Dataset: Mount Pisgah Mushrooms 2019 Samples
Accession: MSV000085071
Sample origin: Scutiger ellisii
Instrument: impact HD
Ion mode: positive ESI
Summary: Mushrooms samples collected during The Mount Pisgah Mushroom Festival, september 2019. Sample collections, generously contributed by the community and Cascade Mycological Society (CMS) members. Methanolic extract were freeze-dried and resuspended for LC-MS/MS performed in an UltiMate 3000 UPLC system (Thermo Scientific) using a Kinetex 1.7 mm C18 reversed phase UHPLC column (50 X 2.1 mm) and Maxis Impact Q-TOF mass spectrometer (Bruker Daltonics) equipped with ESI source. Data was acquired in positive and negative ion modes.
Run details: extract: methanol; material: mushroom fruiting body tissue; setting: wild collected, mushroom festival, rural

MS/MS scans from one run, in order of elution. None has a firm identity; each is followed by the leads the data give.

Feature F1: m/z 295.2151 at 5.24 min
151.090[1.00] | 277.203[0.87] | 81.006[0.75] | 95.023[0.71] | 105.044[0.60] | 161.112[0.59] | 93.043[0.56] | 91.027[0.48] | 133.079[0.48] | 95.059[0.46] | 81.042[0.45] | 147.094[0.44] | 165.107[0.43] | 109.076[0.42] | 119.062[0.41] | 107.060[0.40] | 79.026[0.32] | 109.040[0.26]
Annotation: Precursor loses H2O to 277.203. Fragments with one fitting formula: 109.076 C6H9N2+, 109.040 C5H5N2O+, 107.060 C6H7N2+, 105.044 C6H5N2+. No formula scored well. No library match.

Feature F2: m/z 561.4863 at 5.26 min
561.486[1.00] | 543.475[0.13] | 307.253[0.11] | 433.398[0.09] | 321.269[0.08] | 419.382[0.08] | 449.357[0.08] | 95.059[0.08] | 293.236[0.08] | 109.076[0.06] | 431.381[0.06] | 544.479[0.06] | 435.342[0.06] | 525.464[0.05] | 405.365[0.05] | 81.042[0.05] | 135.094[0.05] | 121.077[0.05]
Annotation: Precursor loses H2O to 543.475, 2 H2O to 525.464. Fragments with one fitting formula: 109.076 C6H9N2+. No formula scored well. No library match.

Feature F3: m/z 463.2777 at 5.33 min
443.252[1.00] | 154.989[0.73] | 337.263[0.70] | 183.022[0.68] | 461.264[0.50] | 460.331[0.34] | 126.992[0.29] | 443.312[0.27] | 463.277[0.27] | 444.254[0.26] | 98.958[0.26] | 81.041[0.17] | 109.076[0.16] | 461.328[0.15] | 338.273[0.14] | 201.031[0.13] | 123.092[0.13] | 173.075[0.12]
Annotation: Fragments with one fitting formula: 123.092 C7H11N2+, 109.076 C6H9N2+. No formula scored well. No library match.

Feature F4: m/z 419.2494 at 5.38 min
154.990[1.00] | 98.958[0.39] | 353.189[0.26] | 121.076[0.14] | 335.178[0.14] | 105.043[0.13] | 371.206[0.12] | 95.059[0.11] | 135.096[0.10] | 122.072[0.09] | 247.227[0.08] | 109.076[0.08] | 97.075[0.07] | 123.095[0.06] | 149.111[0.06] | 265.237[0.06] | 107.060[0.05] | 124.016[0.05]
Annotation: Fragments with one fitting formula: 121.076 C7H9N2+, 109.076 C6H9N2+, 107.060 C6H7N2+, 97.075 C5H9N2+. No formula scored well. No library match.

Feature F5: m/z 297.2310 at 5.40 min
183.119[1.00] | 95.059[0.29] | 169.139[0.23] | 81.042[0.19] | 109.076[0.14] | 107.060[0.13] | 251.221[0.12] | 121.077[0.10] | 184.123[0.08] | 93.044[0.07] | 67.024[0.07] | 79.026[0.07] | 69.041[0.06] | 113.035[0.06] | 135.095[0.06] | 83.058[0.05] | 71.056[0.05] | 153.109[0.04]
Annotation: Fragments with one fitting formula: 109.076 C6H9N2+, 107.060 C6H7N2+. No formula scored well. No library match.

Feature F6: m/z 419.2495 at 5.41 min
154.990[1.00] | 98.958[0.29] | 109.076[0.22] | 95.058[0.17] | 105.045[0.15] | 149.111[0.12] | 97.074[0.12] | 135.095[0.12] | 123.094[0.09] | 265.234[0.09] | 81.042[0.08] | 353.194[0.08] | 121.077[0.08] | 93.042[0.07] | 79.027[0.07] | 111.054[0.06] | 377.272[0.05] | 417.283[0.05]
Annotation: Fragments with one fitting formula: 109.076 C6H9N2+, 105.045 C6H5N2+. No formula scored well. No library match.

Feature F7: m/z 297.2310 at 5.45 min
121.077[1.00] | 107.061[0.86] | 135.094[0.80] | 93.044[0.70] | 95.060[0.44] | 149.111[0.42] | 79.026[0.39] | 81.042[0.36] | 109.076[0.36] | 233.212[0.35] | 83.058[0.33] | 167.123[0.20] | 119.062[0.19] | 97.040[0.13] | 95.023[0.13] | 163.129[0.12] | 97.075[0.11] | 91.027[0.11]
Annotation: Fragments with one fitting formula: 109.076 C6H9N2+, 107.061 C6H7N2+, 97.075 C5H9N2+, 97.040 C4H5N2O+, 95.060 C5H7N2+. No formula scored well. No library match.

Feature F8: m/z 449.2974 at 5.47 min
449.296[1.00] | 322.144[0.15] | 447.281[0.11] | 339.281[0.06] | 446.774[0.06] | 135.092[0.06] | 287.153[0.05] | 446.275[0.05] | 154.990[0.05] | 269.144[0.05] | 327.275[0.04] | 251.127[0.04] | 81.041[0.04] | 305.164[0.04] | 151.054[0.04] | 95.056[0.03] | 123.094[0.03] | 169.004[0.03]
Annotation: Fragments with one fitting formula: 135.092 C8H11N2+. No formula scored well. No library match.

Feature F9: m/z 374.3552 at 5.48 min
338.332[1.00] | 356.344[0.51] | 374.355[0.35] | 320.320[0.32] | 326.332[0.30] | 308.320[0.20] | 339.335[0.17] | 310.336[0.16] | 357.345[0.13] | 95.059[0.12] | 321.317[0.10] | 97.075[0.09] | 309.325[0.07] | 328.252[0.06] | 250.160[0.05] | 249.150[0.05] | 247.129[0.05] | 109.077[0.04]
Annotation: Precursor loses H2O to 356.344, 2 H2O to 338.332. Fragments with one fitting formula: 97.075 C5H9N2+. No formula scored well. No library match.

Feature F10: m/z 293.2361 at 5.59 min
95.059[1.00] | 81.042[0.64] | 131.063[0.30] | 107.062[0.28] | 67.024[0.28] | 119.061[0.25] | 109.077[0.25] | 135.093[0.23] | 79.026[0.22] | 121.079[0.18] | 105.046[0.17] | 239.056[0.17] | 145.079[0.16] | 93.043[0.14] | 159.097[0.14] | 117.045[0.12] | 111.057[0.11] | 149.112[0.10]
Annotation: No formula scored well. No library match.

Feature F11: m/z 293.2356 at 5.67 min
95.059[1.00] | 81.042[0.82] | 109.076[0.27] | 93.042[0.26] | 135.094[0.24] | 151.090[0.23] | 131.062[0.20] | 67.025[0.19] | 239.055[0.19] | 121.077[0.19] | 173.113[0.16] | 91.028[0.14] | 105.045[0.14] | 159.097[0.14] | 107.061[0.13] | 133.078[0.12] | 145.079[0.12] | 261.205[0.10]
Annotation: Fragments with one fitting formula: 109.076 C6H9N2+, 107.061 C6H7N2+. No formula scored well. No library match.

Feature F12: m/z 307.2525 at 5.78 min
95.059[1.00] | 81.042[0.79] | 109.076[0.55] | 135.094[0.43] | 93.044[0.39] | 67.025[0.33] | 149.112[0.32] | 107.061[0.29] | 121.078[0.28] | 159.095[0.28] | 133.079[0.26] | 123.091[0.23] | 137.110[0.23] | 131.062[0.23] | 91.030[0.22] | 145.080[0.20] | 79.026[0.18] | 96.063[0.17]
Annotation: Fragments with one fitting formula: 107.061 C6H7N2+, 91.030 C5H3N2+. No formula scored well. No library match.

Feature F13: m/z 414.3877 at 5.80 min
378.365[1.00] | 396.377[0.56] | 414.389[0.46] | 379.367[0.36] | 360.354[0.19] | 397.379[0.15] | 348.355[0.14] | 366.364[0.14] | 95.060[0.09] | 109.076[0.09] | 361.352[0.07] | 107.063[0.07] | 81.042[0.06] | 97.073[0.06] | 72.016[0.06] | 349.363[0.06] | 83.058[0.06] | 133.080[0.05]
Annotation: Precursor loses H2O to 396.377, 2 H2O to 378.365, 3 H2O to 360.354. Fragments with one fitting formula: 109.076 C6H9N2+, 95.060 C5H7N2+. No formula scored well. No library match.

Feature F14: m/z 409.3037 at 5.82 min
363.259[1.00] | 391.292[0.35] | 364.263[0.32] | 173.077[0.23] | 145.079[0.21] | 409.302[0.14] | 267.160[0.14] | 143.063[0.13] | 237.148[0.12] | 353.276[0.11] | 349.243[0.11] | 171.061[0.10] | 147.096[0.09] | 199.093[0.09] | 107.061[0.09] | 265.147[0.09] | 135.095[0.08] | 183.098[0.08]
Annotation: Precursor loses H2O to 391.292, C2H6O to 363.259. No formula scored well. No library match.

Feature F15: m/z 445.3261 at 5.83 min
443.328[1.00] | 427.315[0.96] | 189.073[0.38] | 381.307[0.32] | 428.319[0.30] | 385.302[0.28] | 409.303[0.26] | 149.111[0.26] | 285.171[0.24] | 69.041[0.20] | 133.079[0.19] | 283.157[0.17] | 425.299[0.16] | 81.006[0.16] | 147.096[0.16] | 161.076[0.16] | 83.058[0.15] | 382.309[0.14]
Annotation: Precursor loses H2O to 427.315, 2 H2O to 409.303, C2H4O2 to 385.302. No formula scored well. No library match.

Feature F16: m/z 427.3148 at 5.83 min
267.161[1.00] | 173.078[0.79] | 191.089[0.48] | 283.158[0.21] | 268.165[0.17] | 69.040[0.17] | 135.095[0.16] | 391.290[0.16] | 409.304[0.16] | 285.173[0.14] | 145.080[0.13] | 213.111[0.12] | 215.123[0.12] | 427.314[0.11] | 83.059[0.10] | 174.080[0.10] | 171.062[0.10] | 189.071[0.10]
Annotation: Precursor loses H2O to 409.304. Fragments with one fitting formula: 83.059 C4H7N2+. No formula scored well. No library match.

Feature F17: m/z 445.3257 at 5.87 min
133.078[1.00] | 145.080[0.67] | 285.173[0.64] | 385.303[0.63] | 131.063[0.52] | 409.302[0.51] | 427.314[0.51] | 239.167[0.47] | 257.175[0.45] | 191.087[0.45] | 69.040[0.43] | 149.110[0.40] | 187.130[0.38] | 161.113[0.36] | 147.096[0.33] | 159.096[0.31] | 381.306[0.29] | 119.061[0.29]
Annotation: Precursor loses H2O to 427.314, 2 H2O to 409.302, C2H4O2 to 385.303. No formula scored well. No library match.

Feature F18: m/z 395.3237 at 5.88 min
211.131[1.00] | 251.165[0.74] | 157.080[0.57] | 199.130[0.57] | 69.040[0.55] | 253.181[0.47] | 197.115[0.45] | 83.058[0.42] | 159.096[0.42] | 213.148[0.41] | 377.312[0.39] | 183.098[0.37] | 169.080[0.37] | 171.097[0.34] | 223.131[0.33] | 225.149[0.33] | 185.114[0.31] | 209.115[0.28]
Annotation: Precursor loses H2O to 377.312. No formula scored well. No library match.

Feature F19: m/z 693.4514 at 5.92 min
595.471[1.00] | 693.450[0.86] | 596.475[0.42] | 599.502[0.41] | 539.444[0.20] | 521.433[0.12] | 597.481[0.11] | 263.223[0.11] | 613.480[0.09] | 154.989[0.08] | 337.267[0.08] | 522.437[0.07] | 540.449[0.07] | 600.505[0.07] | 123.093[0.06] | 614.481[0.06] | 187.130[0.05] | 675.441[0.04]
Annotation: Tentative composition C39H66O8P+. A better scan would help confirm this.

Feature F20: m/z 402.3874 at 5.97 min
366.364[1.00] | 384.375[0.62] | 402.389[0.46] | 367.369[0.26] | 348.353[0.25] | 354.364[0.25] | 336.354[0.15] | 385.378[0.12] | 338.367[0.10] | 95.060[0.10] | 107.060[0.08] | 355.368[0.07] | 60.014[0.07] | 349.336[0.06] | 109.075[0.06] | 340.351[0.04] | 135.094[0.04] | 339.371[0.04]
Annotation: Precursor loses H2O to 384.375, 2 H2O to 366.364. Fragments with one fitting formula: 109.075 C6H9N2+, 107.060 C6H7N2+, 95.060 C5H7N2+. No formula scored well. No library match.

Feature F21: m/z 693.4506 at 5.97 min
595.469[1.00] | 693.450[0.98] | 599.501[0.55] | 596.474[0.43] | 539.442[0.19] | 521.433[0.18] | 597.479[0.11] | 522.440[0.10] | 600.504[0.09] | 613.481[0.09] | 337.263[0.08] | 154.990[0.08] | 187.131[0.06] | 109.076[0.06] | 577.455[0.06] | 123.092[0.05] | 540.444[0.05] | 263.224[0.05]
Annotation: Tentative composition C39H66O8P+. A better scan would help confirm this.

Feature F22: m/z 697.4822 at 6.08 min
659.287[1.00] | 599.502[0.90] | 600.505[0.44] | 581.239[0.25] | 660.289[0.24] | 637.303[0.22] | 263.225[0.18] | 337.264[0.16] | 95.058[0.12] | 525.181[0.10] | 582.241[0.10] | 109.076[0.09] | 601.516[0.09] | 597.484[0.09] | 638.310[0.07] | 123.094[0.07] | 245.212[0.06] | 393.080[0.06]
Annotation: Ion formula C39H70O8P+; adduct and structure open. Some main peaks are unassigned, so the spectrum may be mixed.

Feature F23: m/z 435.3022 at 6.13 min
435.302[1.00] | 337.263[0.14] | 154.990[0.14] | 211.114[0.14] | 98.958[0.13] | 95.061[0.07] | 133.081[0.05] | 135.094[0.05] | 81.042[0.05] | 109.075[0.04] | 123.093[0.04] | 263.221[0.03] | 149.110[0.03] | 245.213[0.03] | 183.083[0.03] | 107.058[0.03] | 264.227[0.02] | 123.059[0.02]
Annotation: Fragments with one fitting formula: 95.061 C5H7N2+. No formula scored well. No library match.

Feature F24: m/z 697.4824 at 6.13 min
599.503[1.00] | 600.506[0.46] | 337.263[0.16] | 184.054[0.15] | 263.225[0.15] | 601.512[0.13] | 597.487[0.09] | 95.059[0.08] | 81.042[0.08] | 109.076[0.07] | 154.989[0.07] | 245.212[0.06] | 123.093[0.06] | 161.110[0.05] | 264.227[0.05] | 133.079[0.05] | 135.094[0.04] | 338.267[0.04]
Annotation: Ion C39H70O8P+, likely [M+H]+ of C39H69O8P; structure open.

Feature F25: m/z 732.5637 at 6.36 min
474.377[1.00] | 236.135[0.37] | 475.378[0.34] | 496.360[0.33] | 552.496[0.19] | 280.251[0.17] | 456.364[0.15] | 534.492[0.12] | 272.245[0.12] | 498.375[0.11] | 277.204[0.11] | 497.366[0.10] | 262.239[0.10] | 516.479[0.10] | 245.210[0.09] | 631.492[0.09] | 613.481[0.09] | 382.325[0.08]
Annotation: Likely the lipid HexCer 34:1;O4 (C40H77NO10, [M+H]+). A better scan would help confirm this. Confidence 0.71.
Assigned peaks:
- 245.210 C14H29O3+
- 262.239 C14H32NO3+
- 277.204 C17H27NO2+•
- 474.377 C26H52NO6+
- 552.496 C34H66NO4+
- 613.481 C39H65O5+
- 631.492 C39H67O6+
